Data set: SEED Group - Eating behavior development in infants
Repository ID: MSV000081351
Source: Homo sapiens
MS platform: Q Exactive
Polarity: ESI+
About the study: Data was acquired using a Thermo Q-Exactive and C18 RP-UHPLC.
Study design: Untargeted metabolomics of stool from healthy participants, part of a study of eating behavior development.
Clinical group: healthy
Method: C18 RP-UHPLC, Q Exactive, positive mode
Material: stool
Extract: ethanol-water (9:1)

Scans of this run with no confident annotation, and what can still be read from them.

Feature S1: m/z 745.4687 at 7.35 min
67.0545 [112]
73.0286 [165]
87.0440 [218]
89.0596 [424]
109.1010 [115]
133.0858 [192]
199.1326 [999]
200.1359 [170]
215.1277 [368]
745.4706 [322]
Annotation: Likely formula C37H70O13 ([M+Na]+, ion C37H70NaO13+). Another ion of the same compound would help confirm this.
Peaks:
  67.0545 C5H7+
  73.0286 C3H5O2+
  87.0440 C4H7O2+
  89.0596 C4H9O2+
  109.1010 C8H13+
  199.1326 C11H19O3+
  215.1277 C11H19O4+
  745.4706 precursor

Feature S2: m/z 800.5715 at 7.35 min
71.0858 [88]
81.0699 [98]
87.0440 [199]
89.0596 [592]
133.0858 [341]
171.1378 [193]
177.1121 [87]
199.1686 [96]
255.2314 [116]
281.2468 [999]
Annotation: Likely formula C40H78O14 ([M+NH4]+, ion C40H82NO14+).
Peaks:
  71.0858 C5H11+
  81.0699 C6H9+
  87.0440 C4H7O2+
  89.0596 C4H9O2+
  171.1378 C10H19O2+
  177.1121 C8H17O4+
  199.1686 C12H23O2+
  255.2314 C16H31O2+
  281.2468 C18H33O2+
Structure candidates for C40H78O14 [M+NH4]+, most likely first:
  CCCCCCC=CCCCCCCCC(=O)OCCOCCOCCOCCOCCOCCOCCOCCOCCOCCOCCOCCO (in silico), p=13%
  CCCCCCC(O)CC=CCCCCCCCC(=O)OCCOCCOCCOCCOCCOCCOCCOCCOCCOCCOCCO (in silico), p=4%
  not listed, p=83%

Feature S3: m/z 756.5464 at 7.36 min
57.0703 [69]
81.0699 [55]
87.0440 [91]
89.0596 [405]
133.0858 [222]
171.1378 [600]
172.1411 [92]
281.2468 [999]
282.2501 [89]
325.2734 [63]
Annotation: Likely formula C38H74O13 ([M+NH4]+, ion C38H78NO13+). A better scan would help confirm this.
Peaks:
  57.0703 C4H9+
  81.0699 C6H9+
  87.0440 C4H7O2+
  89.0596 C4H9O2+
  171.1378 C10H19O2+
  281.2468 C18H33O2+
  325.2734 C20H37O3+
